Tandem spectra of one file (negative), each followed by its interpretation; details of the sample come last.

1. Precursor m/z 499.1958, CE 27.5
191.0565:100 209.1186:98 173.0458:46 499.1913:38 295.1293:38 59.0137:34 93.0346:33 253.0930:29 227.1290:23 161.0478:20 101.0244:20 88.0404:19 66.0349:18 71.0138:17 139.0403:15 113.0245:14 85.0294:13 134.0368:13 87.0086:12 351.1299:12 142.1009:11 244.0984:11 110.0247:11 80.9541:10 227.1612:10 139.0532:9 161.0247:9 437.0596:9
By mass alone: 139.0403 C7H7O3-, 113.0245 C5H5O3-, 110.0247 C5H4NO2-, 101.0244 C4H5O3-, 93.0346 C6H5O-, 88.0404 C3H6NO2-, 87.0086 C3H3O3-, 85.0294 C4H5O2-, 71.0138 C3H3O2-, 66.0349 C4H4N-, 59.0137 C2H3O2-. Commonly read as 93.0346 (phenolate), though other structures fit.

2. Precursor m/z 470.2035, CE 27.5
59.0139:100[C2H3O2-] 161.0247:54[C9H5O3-] 367.1766:42[C19H27O7- loss of C3H5NO3] 153.0924:42[C9H13O2-] 71.0139:23[C3H3O2-] 113.0246:19[C5H5O3-] 205.1232:18[C13H17O2-] 133.0294:15[C8H5O2-] 341.0871:15 152.0842:15[C9H12O2-•] 223.1339:14[C13H19O3-] 145.0293:11[C9H5O2-] 179.0345:11[C9H7O4-] 427.1973:9[C21H31O9- loss of HNCO] 211.0753:9 151.0767:8[C9H11O2-] 101.0245:8[C4H5O3-] 135.0452:8[C8H7O2-] 89.0243:8[C3H5O3-] 85.0296:7[C4H5O2-] 73.0293:7[C3H5O2-] 221.0439:6 203.0356:6[C11H7O4-] 161.0458:5[C6H9O5-] 113.1108:4
Tentative composition C22H32NO10-. Confidence 0.86.

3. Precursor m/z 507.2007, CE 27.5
71.0138:100[C3H3O2-] 101.0245:88[C4H5O3-] 59.0139:62[C2H3O2-] 85.0295:49[C4H5O2-] 73.0295:43[C3H5O2-] 113.0246:40[C5H5O3-] 345.3008:36 89.0245:36[C3H5O3-] 161.0455:31[C6H9O5-] 161.0248:21[C9H5O3-] 99.0090:20[C4H3O3-] 471.2270:15 119.0354:15[C4H7O4-] 133.0300:14[C8H5O2-] 87.0090:14[C3H3O3-] 83.0142:14[C4H3O2-] 446.1465:13 159.0306:12[C6H7O5-] 95.0141:11[C5H3O2-] 61.9883:11 152.9962:10[C4H6ClO4-] 135.0455:10[C8H7O2-] 145.0299:10[C9H5O2-] 55.0188:10[C3H3O-] 57.0345:8[C3H5O-] 78.9591:8[CClO2-] 137.0252:8[C7H5O3-] 191.0578:6 72.9931:5[C2HO3-] 97.0292:5[C5H5O2-] 227.0342:5[C7H12ClO6-] 111.0091:5[C5H3O3-] 109.0300:4[C6H5O2-] 223.2067:4[C15H27O-] 273.7115:4 120.9661:4
Tentative composition C23H36ClO10-. Confidence 0.51.

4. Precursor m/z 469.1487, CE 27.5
469.1483:100[C18H30O12P- precursor] 197.1184:61[C11H17O3-] 78.9591:57[O3P-] 152.9960:42[C3H6O5P-] 241.1083:38[C12H17O5-] 171.0067:15[C3H8O6P-] 59.0138:11[C2H3O2-] 161.0245:9[C9H5O3-] 265.1445:8[C15H21O4-] 113.0244:7[C5H5O3-] 71.0138:6[C3H3O2-] 133.0293:5[C8H5O2-] 145.0296:5[C9H5O2-] 179.1078:5[C11H15O2-] 96.9698:4[H2O4P-] 437.1070:4 377.1009:4[C15H22O9P- loss of C3H8O3] 101.0244:4[C4H5O3-] 395.1119:3[C15H24O10P- loss of C3H6O2] 163.0401:3[C9H7O3-] 198.1217:3 227.0325:3[C6H12O7P-] 71.0502:3[C4H7O-] 153.1287:3[C10H17O-] 57.0344:3[C3H5O-] 85.0295:2 221.1547:2 137.0969:2 242.1122:2 119.0503:2 245.0431:2 61.9881:2 89.0245:2 191.0558:2 69.0347:2 187.0400:2
Likely formula C18H31O12P ([M-H]-, ion C18H30O12P-). Confidence 0.75.

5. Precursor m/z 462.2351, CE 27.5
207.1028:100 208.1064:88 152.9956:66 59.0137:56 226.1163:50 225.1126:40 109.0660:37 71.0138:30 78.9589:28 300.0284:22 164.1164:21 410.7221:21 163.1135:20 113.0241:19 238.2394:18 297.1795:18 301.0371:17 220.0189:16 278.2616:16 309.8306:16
By mass alone: 163.1135 C11H15O-, 113.0241 C5H5O3-, 109.0660 C7H9O-, 71.0138 C3H3O2-, 59.0137 C2H3O2-. Commonly read as 113.0241 (hexuronic acid or hexose fragment), though other structures fit.

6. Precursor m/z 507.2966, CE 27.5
119.0504:100[C8H7O-] 163.0402:89[C9H7O3-] 507.2964:9[C28H43O8- precursor] 120.0537:3 164.0437:3 145.0295:2
Likely formula C28H44O8 ([M-H]-, ion C28H43O8-). Confidence 0.72.

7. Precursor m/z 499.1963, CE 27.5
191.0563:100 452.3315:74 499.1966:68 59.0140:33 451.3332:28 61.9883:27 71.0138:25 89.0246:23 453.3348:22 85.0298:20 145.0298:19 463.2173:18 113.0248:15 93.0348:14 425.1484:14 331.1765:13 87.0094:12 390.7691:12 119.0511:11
By mass alone: 113.0248 C5H5O3-, 93.0348 C6H5O-, 89.0246 C3H5O3-, 87.0094 C3H3O3-, 85.0298 C4H5O2-, 71.0138 C3H3O2-, 59.0140 C2H3O2-. Commonly read as 89.0246 (lactate), though other structures fit.

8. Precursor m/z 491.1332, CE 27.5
145.0297:100[C9H5O2-] 325.0931:46[C15H17O8- loss of C6H11ClO3] 187.0403:34[C11H7O3-] 163.0402:22[C9H7O3-] 117.0348:22[C8H5O-] 119.0503:18[C8H7O-] 423.1303:16[C20H23O10- loss of CH5ClO] 69.0862:10 59.0140:8[C2H3O2-] 205.0511:7[C11H9O4-] 113.0244:5[C5H5O3-] 161.0611:5[C10H9O2-] 265.0712:5 307.0831:5[C15H15O7- loss of C6H13ClO4] 71.0138:4[C3H3O2-] 235.0611:4[C12H11O5-] 146.0332:4 326.0972:4 89.0245:3 217.0504:3 159.0449:3 188.0435:3 101.0242:2 133.0661:2
Tentative composition C21H28ClO11-. Confidence 0.51.

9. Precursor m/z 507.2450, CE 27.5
150.0563:100 88.9881:87[C2HO4-] 89.0246:75[C3H5O3-] 59.0139:45[C2H3O2-] 345.1452:31 69.0771:31 61.9882:19 71.0139:19[C3H3O2-] 87.0089:17[C3H3O3-] 69.0813:16 85.0294:16[C4H5O2-] 101.0247:16[C4H5O3-] 133.0297:14[C8H5O2-] 315.1819:14[C16H27O6- loss of C7H12O6] 226.1237:13 60.9931:13[CHO3-] 108.0456:12 113.0247:11[C5H5O3-] 145.0295:8[C9H5O2-] 73.0297:7[C3H5O2-] 149.0482:7 191.0558:7[C7H11O6-] 105.0348:6[C7H5O-] 93.0351:6[C6H5O-] 161.0461:6[C6H9O5-] 465.2729:6 95.0138:6[C5H3O2-] 119.0503:6[C8H7O-] 135.0457:5[C8H7O2-] 119.0347:5[C4H7O4-] 83.0142:5[C4H3O2-] 231.7393:5 69.0080:4
Tentative composition C23H39O12-. Confidence 0.84.

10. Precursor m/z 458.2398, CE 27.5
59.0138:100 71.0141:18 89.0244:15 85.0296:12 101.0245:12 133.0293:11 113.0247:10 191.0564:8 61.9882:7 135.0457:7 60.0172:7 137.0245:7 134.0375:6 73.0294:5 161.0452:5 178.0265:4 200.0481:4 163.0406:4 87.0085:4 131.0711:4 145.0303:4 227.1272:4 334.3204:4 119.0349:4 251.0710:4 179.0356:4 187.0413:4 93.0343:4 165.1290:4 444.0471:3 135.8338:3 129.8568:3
Formula candidates: C22H36NO9- (86% of fragment height). If C22H36NO9-: main product ions: 191.0564 C7H11O6-, 163.0406 C9H7O3-, 161.0452 C6H9O5-, 145.0303 C9H5O2-, 137.0245 C7H5O3-, 135.0457 C8H7O2-, 133.0293 C8H5O2-, 131.0711 C6H11O3-, 113.0247 C5H5O3-, 101.0245 C4H5O3-, 89.0244 C3H5O3-, 87.0085 C3H3O3-, 85.0296 C4H5O2-, 73.0294 C3H5O2-, 71.0141 C3H3O2-, 59.0138 C2H3O2-.

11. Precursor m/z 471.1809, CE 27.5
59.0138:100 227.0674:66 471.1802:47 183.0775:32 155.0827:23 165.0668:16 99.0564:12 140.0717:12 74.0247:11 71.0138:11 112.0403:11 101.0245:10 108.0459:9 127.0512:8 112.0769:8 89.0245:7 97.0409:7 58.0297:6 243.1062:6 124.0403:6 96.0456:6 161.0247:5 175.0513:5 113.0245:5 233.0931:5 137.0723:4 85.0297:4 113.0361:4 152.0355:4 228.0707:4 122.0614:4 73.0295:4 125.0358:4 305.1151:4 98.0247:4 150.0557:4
Formula candidates: C21H31N2O8S- (95% of fragment height). The first would be C21H32N2O8S as [M-H]-. If C21H31N2O8S-: main product ions: 243.1062 C12H19O3S-, 233.0931 C12H13N2O3-, 227.0674 C9H11N2O5-, 183.0775 C8H11N2O3-, 175.0513 C9H7N2O2-, 165.0668 C8H9N2O2-, 161.0247 C9H5O3-, 155.0827 C7H11N2O2-, 152.0355 C7H6NO3-, 140.0717 C7H10NO2-, 137.0723 C7H9N2O-, 127.0512 C5H7N2O2-, 124.0403 C6H6NO2-, 122.0614 C7H8NO-, 113.0361 C4H5N2O2-, 113.0245 C5H5O3-, 112.0769 C6H10NO-, 112.0403 C5H6NO2-, 108.0459 C6H6NO-, 101.0245 C4H5O3-, 99.0564 C4H7N2O-, 97.0409 C4H5N2O-, 96.0456 C5H6NO-, 89.0245 C3H5O3-, 85.0297 C4H5O2-, 74.0247 C2H4NO2-, 71.0138 C3H3O2-, 59.0138 C2H3O2-, 58.0297 C2H4NO-.

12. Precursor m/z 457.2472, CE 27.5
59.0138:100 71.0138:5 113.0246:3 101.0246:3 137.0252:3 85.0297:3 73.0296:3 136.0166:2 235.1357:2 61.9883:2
By mass alone: 71.0138 C3H3O2-, 59.0138 C2H3O2-. Formula candidates: C22H38N2O6P- (93% of fragment height).

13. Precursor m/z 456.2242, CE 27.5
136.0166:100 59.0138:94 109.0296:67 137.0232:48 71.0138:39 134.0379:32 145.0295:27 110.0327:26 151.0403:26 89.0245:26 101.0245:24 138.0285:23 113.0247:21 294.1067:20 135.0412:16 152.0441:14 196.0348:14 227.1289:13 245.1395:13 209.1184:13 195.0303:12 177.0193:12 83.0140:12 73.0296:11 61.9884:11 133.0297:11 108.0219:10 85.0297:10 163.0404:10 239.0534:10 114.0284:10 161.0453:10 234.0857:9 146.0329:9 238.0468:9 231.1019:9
By mass alone: 113.0247 C5H5O3-, 109.0296 C6H5O2-, 101.0245 C4H5O3-, 89.0245 C3H5O3-, 85.0297 C4H5O2-, 83.0140 C4H3O2-, 73.0296 C3H5O2-, 71.0138 C3H3O2-, 59.0138 C2H3O2-. Commonly read as 113.0247 (hexuronic acid or hexose fragment), 89.0245 (lactate), though other structures fit.

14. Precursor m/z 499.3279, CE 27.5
499.3278:100[C27H47O8- precursor] 135.0817:40[C9H11O-] 481.3175:24[C27H45O7- loss of H2O] 61.9883:15 453.3221:9[C26H45O6- loss of CH2O2] 59.0138:9[C2H3O2-] 120.0582:9[C8H8O-•] 437.3273:8[C26H45O5- loss of CH2O3] 345.2277:6 153.0921:6[C9H13O2-] 69.1008:4 71.0138:3[C3H3O2-] 463.3053:3 123.0453:3[C7H7O2-] 419.3162:2 435.3102:2 482.3196:2 113.0247:2[C5H5O3-] 97.0660:2[C6H9O-] 137.0609:2[C8H9O2-] 57.0345:2[C3H5O-] 123.0815:2[C8H11O-] 85.0295:1 109.0659:1 140.1082:1 125.0609:1 136.0849:1 101.0244:1 71.0502:1 107.0504:1 137.0972:1 89.0244:1 95.0506:1 191.0558:1 111.0454:1 111.0818:1
Tentative composition C27H47O8-. Confidence 0.79.

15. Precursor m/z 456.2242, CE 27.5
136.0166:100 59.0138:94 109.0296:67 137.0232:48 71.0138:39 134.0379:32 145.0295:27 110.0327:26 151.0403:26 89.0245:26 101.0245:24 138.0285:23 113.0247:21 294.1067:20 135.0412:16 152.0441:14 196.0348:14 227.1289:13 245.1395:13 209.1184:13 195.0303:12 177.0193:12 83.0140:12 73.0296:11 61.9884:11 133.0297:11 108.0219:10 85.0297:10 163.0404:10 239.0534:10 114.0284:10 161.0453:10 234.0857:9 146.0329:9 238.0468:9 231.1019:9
By mass alone: 113.0247 C5H5O3-, 109.0296 C6H5O2-, 101.0245 C4H5O3-, 89.0245 C3H5O3-, 85.0297 C4H5O2-, 83.0140 C4H3O2-, 73.0296 C3H5O2-, 71.0138 C3H3O2-, 59.0138 C2H3O2-. Commonly read as 113.0247 (hexuronic acid or hexose fragment), 89.0245 (lactate), though other structures fit.

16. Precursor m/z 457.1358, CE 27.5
121.0297:100[C7H5O2-] 163.0402:71[C9H7O3-] 119.0504:70[C8H7O-] 181.0508:22[C9H9O4-] 235.0609:16[C12H11O5-] 113.0247:14[C5H5O3-] 265.0720:11[C13H13O6- loss of C7H12O6] 457.1368:11[C20H25O12- precursor] 71.0138:8[C3H3O2-] 59.0137:8[C2H3O2-] 145.0297:7[C9H5O2-] 223.0615:6[C11H11O5-] 101.0247:6[C4H5O3-] 205.0504:5[C11H9O4-] 122.0332:5 161.0612:4 164.0442:3 253.0734:3 283.0822:3 411.1859:3 325.0951:3 85.0296:3 89.0246:3 191.0707:2 120.0540:2 254.1500:2 261.1250:2 375.2285:2
Likely formula C20H26O12 ([M-H]-, ion C20H25O12-). Confidence 0.75.

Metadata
Organism listed for the study: Lygodium japonicum
Mass spectrometer: Q Exactive
Data set: Reference metabolome of Lygodium japonicum, several tissues, redundant spectra removed
